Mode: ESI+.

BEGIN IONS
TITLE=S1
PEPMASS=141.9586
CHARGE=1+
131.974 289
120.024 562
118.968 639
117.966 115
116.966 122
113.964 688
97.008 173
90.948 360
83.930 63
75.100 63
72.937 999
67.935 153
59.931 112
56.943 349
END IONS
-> Likely inorganic or metal-containing ion. Estimated probability 0.80. RT 1.7 min.

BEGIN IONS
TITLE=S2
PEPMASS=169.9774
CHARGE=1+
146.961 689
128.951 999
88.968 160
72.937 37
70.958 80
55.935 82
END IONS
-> Likely inorganic or metal-containing ion. Estimated probability 0.80. RT 1.8 min.

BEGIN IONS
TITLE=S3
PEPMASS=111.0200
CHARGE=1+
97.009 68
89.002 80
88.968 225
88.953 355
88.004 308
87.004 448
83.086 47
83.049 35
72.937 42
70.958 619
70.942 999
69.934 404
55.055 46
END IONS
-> Likely inorganic or metal-containing ion. Estimated probability 0.80. RT 1.8 min.

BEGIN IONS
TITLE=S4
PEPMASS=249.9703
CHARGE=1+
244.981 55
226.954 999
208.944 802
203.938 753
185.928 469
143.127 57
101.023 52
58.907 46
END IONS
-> Likely inorganic or metal-containing ion. Estimated probability 0.80. RT 1.9 min.

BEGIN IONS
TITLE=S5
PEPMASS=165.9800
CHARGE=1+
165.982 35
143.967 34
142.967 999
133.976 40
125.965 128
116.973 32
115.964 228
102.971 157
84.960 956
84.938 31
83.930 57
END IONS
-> Likely inorganic or metal-containing ion. Estimated probability 0.80. RT 1.9 min.

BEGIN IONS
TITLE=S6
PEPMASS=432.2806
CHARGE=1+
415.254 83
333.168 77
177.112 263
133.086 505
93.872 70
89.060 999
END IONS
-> Tentatively Nonaethylene glycol, OCCOCCOCCOCCOCCOCCOCCOCCOCCO (C18H38O10, [M+NH4]+). Estimated probability 0.53. RT 1.9 min.
Ranked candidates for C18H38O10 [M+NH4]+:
  Nonaethylene glycol, OCCOCCOCCOCCOCCOCCOCCOCCOCCO, p=0.53
  not listed, p=0.47
Fragment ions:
  89.060 = C4H9O2+
  133.086 = C6H13O3+
  177.112 = C8H17O4+
  415.254 = C18H39O10+ (loss of NH3)

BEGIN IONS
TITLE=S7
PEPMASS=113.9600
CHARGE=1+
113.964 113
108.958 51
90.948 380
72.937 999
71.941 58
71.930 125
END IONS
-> Likely inorganic or metal-containing ion. Estimated probability 0.80. RT 1.9 min.

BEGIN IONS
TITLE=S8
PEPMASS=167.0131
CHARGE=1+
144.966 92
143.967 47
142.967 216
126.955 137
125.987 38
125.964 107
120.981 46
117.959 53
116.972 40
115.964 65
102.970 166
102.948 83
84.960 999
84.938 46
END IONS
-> Likely inorganic or metal-containing ion. Estimated probability 0.80. RT 2.0 min.

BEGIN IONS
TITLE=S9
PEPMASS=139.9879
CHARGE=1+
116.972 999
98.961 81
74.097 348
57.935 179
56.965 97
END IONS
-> Likely inorganic or metal-containing ion. A better scan would help confirm this. Estimated probability 0.78. RT 2.0 min.

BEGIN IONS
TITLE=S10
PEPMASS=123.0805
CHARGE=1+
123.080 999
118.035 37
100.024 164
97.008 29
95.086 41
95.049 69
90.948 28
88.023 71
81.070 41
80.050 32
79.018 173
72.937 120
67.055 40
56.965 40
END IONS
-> Ion C8H11O+, likely [M+H]+ of C8H10O; structure open. RT 2.0 min.

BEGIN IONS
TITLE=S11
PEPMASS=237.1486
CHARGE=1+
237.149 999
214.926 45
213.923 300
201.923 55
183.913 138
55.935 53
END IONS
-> Likely inorganic or metal-containing ion. Estimated probability 0.80. RT 2.0 min.

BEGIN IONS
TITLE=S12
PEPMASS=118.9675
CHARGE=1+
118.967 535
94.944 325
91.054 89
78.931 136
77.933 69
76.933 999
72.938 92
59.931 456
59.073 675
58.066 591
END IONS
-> Likely inorganic or metal-containing ion. Estimated probability 0.80. RT 2.0 min.

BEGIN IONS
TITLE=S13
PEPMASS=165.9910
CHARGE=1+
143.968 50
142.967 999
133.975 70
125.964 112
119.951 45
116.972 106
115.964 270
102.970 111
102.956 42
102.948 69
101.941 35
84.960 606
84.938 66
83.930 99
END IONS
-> Likely inorganic or metal-containing ion. Estimated probability 0.80. RT 2.0 min.

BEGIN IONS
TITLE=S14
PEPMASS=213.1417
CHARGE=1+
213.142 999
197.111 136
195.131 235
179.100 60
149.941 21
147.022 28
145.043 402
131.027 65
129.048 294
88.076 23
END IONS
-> Losses from the precursor: H2O to 195.131. RT 2.1 min.

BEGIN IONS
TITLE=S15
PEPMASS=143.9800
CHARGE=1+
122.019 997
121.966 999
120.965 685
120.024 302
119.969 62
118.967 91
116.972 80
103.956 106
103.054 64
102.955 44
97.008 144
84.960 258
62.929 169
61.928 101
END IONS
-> Likely inorganic or metal-containing ion. Estimated probability 0.80. RT 2.1 min.

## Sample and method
MS platform: Q Exactive
Run type: blank
Method: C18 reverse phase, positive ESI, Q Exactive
Data set: ABX 3D Mouse Plates 17-21
